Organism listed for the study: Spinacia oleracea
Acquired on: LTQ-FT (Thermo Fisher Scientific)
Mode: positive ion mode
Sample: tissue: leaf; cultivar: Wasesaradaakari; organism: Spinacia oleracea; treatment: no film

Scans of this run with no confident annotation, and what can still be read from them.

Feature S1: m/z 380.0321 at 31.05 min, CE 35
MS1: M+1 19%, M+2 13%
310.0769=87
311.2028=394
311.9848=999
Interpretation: Reads as inorganic or metal-containing ion. This scan alone may not settle the call. Estimated probability 0.78.

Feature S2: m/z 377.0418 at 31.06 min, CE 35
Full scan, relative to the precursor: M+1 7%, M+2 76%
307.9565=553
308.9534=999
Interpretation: Reads as inorganic or metal-containing ion. This scan alone may not settle the call. Estimated probability 0.78.

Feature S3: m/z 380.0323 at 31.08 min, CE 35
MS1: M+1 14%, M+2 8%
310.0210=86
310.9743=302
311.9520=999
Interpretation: Reads as inorganic or metal-containing ion. This scan alone may not settle the call. Estimated probability 0.78.

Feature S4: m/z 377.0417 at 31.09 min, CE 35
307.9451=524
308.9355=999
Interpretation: Reads as inorganic or metal-containing ion. This scan alone may not settle the call. Estimated probability 0.78.

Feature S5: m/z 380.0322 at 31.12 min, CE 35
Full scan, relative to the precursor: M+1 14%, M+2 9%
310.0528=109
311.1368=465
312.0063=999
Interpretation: Reads as inorganic or metal-containing ion. This scan alone may not settle the call. Estimated probability 0.78.

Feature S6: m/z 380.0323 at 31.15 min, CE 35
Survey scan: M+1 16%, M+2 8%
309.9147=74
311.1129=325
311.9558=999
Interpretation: Reads as inorganic or metal-containing ion. This scan alone may not settle the call. Estimated probability 0.78.

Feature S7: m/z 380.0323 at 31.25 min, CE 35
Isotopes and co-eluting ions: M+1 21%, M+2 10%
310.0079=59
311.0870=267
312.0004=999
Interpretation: Reads as inorganic or metal-containing ion. This scan alone may not settle the call. Estimated probability 0.78.

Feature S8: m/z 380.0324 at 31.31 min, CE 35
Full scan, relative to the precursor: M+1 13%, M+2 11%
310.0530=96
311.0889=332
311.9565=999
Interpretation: Reads as inorganic or metal-containing ion. This scan alone may not settle the call. Estimated probability 0.78.

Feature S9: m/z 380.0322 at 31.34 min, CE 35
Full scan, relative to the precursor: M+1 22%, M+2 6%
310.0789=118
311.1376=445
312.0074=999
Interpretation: Reads as inorganic or metal-containing ion. This scan alone may not settle the call. Estimated probability 0.78.

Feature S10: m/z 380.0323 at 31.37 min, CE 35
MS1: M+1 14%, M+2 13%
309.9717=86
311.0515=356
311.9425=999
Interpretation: Reads as inorganic or metal-containing ion. This scan alone may not settle the call. Estimated probability 0.78.

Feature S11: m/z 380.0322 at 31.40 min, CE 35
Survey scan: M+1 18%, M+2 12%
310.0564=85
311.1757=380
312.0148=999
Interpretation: Reads as inorganic or metal-containing ion. This scan alone may not settle the call. Estimated probability 0.78.

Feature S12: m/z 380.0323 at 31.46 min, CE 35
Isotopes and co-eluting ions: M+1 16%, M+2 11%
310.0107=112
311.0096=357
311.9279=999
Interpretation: Reads as inorganic or metal-containing ion. This scan alone may not settle the call. Estimated probability 0.78.

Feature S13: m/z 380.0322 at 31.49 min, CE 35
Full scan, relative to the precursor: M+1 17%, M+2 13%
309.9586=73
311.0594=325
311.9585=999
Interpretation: Reads as inorganic or metal-containing ion. This scan alone may not settle the call. Estimated probability 0.78.

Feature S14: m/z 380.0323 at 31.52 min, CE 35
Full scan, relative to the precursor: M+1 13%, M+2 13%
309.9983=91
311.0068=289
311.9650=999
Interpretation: Reads as inorganic or metal-containing ion. This scan alone may not settle the call. Estimated probability 0.78.

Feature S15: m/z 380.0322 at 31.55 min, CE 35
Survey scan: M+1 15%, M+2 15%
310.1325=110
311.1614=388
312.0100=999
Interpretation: Reads as inorganic or metal-containing ion. This scan alone may not settle the call. Estimated probability 0.78.

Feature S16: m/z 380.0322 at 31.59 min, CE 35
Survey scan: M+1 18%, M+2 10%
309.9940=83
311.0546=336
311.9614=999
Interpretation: Reads as inorganic or metal-containing ion. This scan alone may not settle the call. Estimated probability 0.78.

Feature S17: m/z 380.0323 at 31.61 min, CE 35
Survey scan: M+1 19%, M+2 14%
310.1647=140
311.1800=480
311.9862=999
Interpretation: Reads as inorganic or metal-containing ion. This scan alone may not settle the call. Estimated probability 0.78.

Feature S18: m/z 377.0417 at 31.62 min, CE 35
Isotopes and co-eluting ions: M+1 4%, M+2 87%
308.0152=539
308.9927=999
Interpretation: Reads as inorganic or metal-containing ion. This scan alone may not settle the call. Estimated probability 0.78.

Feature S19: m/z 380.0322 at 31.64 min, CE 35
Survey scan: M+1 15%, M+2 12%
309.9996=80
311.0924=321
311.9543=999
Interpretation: Reads as inorganic or metal-containing ion. This scan alone may not settle the call. Estimated probability 0.78.

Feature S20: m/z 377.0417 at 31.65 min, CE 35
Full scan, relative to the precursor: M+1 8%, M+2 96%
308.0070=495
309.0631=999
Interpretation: Reads as inorganic or metal-containing ion. This scan alone may not settle the call. Estimated probability 0.78.

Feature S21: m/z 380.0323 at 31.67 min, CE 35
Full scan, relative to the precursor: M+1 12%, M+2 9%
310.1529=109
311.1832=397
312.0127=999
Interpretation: Reads as inorganic or metal-containing ion. This scan alone may not settle the call. Estimated probability 0.78.

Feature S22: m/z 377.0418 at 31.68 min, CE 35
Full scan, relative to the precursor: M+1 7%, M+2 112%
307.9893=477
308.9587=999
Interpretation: Reads as inorganic or metal-containing ion. This scan alone may not settle the call. Estimated probability 0.78.
